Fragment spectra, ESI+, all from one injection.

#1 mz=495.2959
strong (>30%): 495.296 [C28H39N4O4+ (precursor)]
medium (5-30%): 100.076 [C5H10NO+] 112.112 [C7H14N+] 155.118 [C8H15N2O+] 225.091 [C15H13O2+] 421.211 [C25H29N2O4+ (loss of C3H10N2)] 452.255 [C26H34N3O4+ (loss of C2H5N)] 466.270 [C27H36N3O4+ (loss of CH3N)] 467.274 478.270 [C28H36N3O4+ (loss of NH3)]
weak (<5%): 84.080 [C5H10N+] 129.138 [C7H17N2+] 169.134 [C9H17N2O+] 171.149 [C9H19N2O+] 212.175 [C11H22N3O+] 213.090 [C14H13O2+] 229.200 253.085 [C16H13O3+] 271.097 324.161 350.174 [C22H24NO3+ (loss of C6H15N3O)] 351.178 368.185 [C22H26NO4+ (loss of C6H13N3)] 369.187 422.214 438.241 453.254 479.274
ID: Ion C28H39N4O4+, likely [M+H]+ of C28H38N4O4; structure open. Likely class: Macrolactams. Elutes at 3.5 min.
Ranked candidates for C28H38N4O4 [M+H]+: O=C1CC2NCCCNCCCCN(CCCN1)C(=O)CCc1ccc(O)c(c1)Oc1ccc2cc1 (in silico), p=0.17 | something else, p=0.83

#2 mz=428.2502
strong (>30%): 116.070 [C5H10NO2+] 129.101 [C6H13N2O+] 157.097 [C7H13N2O2+] 214.118 [C9H16N3O3+]
medium (5-30%): 72.079 86.096 [C5H12N+] 102.055 [C4H8NO2+] 110.070 120.079 136.074 141.101 [C7H13N2O+] 158.099 169.097 [C8H13N2O2+] 183.149 [C10H19N2O+] 199.180 [C11H23N2O+] 211.143 [C11H19N2O2+] 213.121 215.131 225.125 267.185 [C18H23N2+ (loss of CH11N3O6)] 285.191 [C13H25N4O3+ (loss of C6H9NO3)]
weak (<5%): 130.106 165.068 173.091 [C7H13N2O3+] 191.112 201.123 [C9H17N2O3+]
ID: Tentatively CC(C)C(NC(=O)CN)C(=O)NCC(=O)NC(C(=O)N1CCCC1C(=O)O)C(C)C or a related isomer (C19H33N5O6, [M+H]+). Likely class: Polypeptides. Elutes at 3.4 min.
Ranked candidates for C19H33N5O6 [M+H]+: CC(C)C(NC(=O)CN)C(=O)NCC(=O)NC(C(=O)N1CCCC1C(=O)O)C(C)C, p=0.59 | something else, p=0.41

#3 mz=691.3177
strong (>30%): 120.081 [C8H10N+] 175.086 [C10H11N2O+] 283.145 [C17H19N2O2+] 309.123 [C18H17N2O3+]
medium (5-30%): 132.103 136.074 194.080 201.120 205.099 219.134 [C9H19N2O4+] 222.076 [C11H12NO4+] 236.114 249.086 [C12H13N2O4+] 284.145 [C9H22N3O7+] 292.096 [C18H14NO3+] 292.126 310.126 396.154 [C21H22N3O5+] 527.247
weak (<5%): 131.052 147.092 [C9H11N2+] 189.088 264.099 293.098 300.138 311.128 323.162 327.138
ID: Tentative composition C33H47N4O12+. Elutes at 3.7 min.

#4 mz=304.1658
strong (>30%): 146.060 [C9H8NO+ (loss of C7H14N2O2)] 159.092 [C10H11N2+ (loss of C6H11NO3)] 188.070 [C11H10NO2+ (loss of C5H12N2O)]
medium (5-30%): 72.079 100.076 [C5H10NO+] 130.065 [C9H8N+ (loss of C7H14N2O3)] 132.081 [C9H10N+ (loss of C7H12N2O3)] 144.080 [C10H10N+ (loss of C6H12N2O3)] 170.060 [C11H8NO+ (loss of C5H14N2O2)] 189.075 205.096 [C11H13N2O2+ (loss of C5H9NO)] 287.140
weak (<5%): 84.081 110.072 133.082 142.067 143.071 143.117 145.084 147.065 158.086 160.096 180.104
ID: Tentatively Val-trp, CC(C)C(N)C(=O)NC(Cc1c[nH]c2ccccc12)C(=O)O or a related isomer (C16H21N3O3, [M+H]+). Likely class: Carboxylic acids and derivatives. Elutes at 3.4 min.
Ranked candidates for C16H21N3O3 [M+H]+: Val-trp, CC(C)C(N)C(=O)NC(Cc1c[nH]c2ccccc12)C(=O)O, p=0.62 | 2-(2-aminopentanoylamino)-3-(1H-indol-3-yl)propanoic acid, CCCC(N)C(=O)NC(Cc1c[nH]c2ccccc12)C(=O)O, p=0.07 | tryptophylvaline, CC(C)C(NC(=O)C(N)Cc1c[nH]c2ccccc12)C(=O)O, p=0.04 | something else, p=0.27

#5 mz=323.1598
strong (>30%): 164.070 [C9H10NO2+ (loss of C7H13NO3)]
medium (5-30%): 124.076 [C7H10NO+ (loss of C9H13NO4)] 136.075 [C8H10NO+ (loss of C8H13NO4)] 165.074 182.080 [C9H12NO3+ (loss of C7H11NO2)]
weak (<5%): 84.079 96.081 [C6H10N+] 106.067 122.060 138.090 162.089 200.107
ID: Tentative composition C16H23N2O5+. Elutes at 3.8 min.

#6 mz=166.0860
strong (>30%): 103.053 [C8H7+ (loss of CH5NO2)] 120.080 [C8H10N+ (loss of CH2O2)]
medium (5-30%): 84.959 91.055 [C7H7+ (loss of C2H5NO2)] 93.069 [C7H9+ (loss of C2H3NO2)] 104.057 120.045 [C7H6NO+ (loss of C2H6O)] 121.084 148.038
weak (<5%): 92.052
ID: [M+H]+ of C9H11NO2; probably Phenylalanine, NC(Cc1ccccc1)C(=O)O or a near isomer. Likely class: Carboxylic acids and derivatives. Elutes at 3.7 min.
Ranked candidates for C9H11NO2 [M+H]+: Phenylalanine, NC(Cc1ccccc1)C(=O)O, p=0.46 | something else, p=0.54

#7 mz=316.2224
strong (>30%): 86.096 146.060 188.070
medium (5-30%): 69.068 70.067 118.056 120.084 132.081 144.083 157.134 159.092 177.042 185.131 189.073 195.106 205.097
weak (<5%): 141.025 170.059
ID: Ion formula C15H30N3O4+; adduct and structure open. A better scan would help confirm this. Elutes at 3.6 min.

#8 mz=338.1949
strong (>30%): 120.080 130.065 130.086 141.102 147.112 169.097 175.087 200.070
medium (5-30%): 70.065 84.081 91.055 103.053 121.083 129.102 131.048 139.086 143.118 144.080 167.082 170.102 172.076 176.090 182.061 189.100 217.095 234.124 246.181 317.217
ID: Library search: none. Formula: undetermined. Fragments with one fitting formula: 147.112 C6H15N2O2+, 144.080 C10H10N+, 143.118 C7H15N2O+, 141.102 C7H13N2O+, 130.086 C6H12NO2+, 130.065 C9H8N+, 129.102 C6H13N2O+, 120.080 C8H10N+, 91.055 C7H7+, 84.081 C5H10N+, 70.065 C4H8N+. Elutes at 3.4 min.

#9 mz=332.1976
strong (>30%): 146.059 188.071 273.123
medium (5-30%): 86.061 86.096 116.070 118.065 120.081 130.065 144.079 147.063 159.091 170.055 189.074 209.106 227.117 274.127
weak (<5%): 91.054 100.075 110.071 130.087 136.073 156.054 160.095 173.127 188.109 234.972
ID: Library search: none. Candidate ion formulas, none certain: C18H26N3O3+ 0.10. Precursor loses C3H9N to 273.123. Fragments with one fitting formula: 159.091 C10H11N2+, 130.065 C9H8N+, 120.081 C8H10N+, 118.065 C8H8N+, 116.070 C5H10NO2+, 86.096 C5H12N+. Elutes at 3.4 min.

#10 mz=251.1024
strong (>30%): 146.060 [C9H8NO+ (loss of C3H7NO3)]
medium (5-30%): 88.039 [C3H6NO2+ (loss of C9H9NO2)] 94.067 104.050 [C7H6N+ (loss of C5H9NO4)] 118.066 [C8H8N+ (loss of C4H7NO4)] 120.045 [C7H6NO+ (loss of C5H9NO3)] 132.044 [C8H6NO+ (loss of C4H9NO3)] 136.076 [C8H10NO+ (loss of C4H5NO3)] 147.064 159.011 174.055 [C10H8NO2+ (loss of C2H7NO2)] 177.022
weak (<5%): 74.021 116.035 148.068 150.056 164.069 166.019 192.066 [C10H10NO3+ (loss of C2H5NO)]
ID: Likely 2-acetamido-4-(2-aminophenyl)-4-oxobutanoic acid, CC(=O)NC(CC(=O)c1ccccc1N)C(=O)O (C12H14N2O4, [M+H]+). Likely class: Organooxygen compounds. Elutes at 3.6 min.
Ranked candidates for C12H14N2O4 [M+H]+: 2-acetamido-4-(2-aminophenyl)-4-oxobutanoic acid, CC(=O)NC(CC(=O)c1ccccc1N)C(=O)O, p=0.83 | something else, p=0.17

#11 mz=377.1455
strong (>30%): 243.087 [C12H11N4O2+ (loss of C5H10O4)]
medium (5-30%): 86.099 116.071 [C5H10NO2+] 120.080 [C8H10N+] 129.102 [C6H13N2O+] 130.087 [C6H12NO2+] 136.076 [C8H10NO+] 147.114 158.102 172.087 [C10H10N3+] 174.092 175.087 [C10H11N2O+] 188.066 [C6H10N3O4+ (loss of C11H11NO2)] 200.081 [C11H10N3O+ (loss of C6H11NO5)] 202.087 216.076 [C11H10N3O2+ (loss of C6H11NO4)] 229.091 244.092 377.150
weak (<5%): 124.074 138.093 157.101 [C12H13+] 300.191 369.188
ID: Likely Riboflavin, Cc1cc2nc3c(=O)[nH]c(=O)nc-3n(CC(O)C(O)C(O)CO)c2cc1C (C17H20N4O6, [M+H]+). Likely class: Pteridines and derivatives. Elutes at 3.5 min.
Ranked candidates for C17H20N4O6 [M+H]+: Riboflavin, Cc1cc2nc3c(=O)[nH]c(=O)nc-3n(CC(O)C(O)C(O)CO)c2cc1C, p=0.87 | something else, p=0.13

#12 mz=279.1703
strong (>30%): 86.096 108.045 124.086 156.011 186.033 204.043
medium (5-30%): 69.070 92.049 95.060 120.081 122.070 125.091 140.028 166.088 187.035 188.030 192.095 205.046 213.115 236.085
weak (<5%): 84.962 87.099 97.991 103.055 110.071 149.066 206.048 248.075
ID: Tentative composition C15H23N2O3+. Much of the strong signal is not assigned to this ion. Elutes at 3.6 min.

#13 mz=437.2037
strong (>30%): 195.077 [C9H11N2O3+] 223.071 [C10H11N2O4+]
medium (5-30%): 116.070 [C5H10NO2+] 120.080 [C8H10N+] 196.077 213.091 [C14H13O2+] 224.074 294.149 [C19H20NO2+ (loss of CH9N3O5)]
weak (<5%): 121.077 122.059 129.102 131.081 136.077 143.119 161.072 162.055 167.079 225.075 232.144 [C13H18N3O+] 244.166 322.142 324.127 335.028 341.095 353.148
ID: Tentative composition C20H29N4O7+. Elutes at 3.3 min.

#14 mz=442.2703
strong (>30%): 206.117 [C12H16NO2+]
medium (5-30%): 107.049 [C7H7O+] 205.133 [C12H17N2O+] 207.120 220.134 276.206 [C16H26N3O+ (loss of C9H10O3)] 277.191 [C16H25N2O2+ (loss of C9H11NO2)] 294.217 [C16H28N3O2+ (loss of C9H8O2)] 425.244 [C25H33N2O4+ (loss of NH3)] 442.270 [C25H36N3O4+ (precursor)]
weak (<5%): 72.081 [C4H10N+] 100.075 112.111 149.060 [C9H9O2+] 208.124 221.137 223.144 278.194 295.222 424.258 426.245
ID: Ion C25H36N3O4+, likely [M+H]+ of C25H35N3O4; structure open. Likely class: Phenols. Elutes at 3.6 min.
Ranked candidates for C25H35N3O4 [M+H]+: NCCCCN(CCCNC(=O)CCc1ccc(O)cc1)C(=O)CCc1ccc(O)cc1 (in silico), p=0.11 | O=C(CCc1ccc(O)cc1)NCCCCNCCCNC(=O)CCc1ccc(O)cc1 (in silico), p=0.05 | something else, p=0.84

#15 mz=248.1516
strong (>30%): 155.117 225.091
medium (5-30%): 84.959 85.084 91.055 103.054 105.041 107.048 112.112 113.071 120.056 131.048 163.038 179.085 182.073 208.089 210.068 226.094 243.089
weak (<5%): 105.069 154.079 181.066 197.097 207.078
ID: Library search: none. Formula: undetermined. Fragments with one fitting formula: 113.071 C5H9N2O+, 112.112 C7H14N+. Elutes at 3.5 min.

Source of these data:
Species: Acinonyx jubatus
Instrument: maXis
Treatment: diet change to new meat diet
Material: feces
Time: Day 8
Health: healthy
Method: C18 positive ESI maXis
Data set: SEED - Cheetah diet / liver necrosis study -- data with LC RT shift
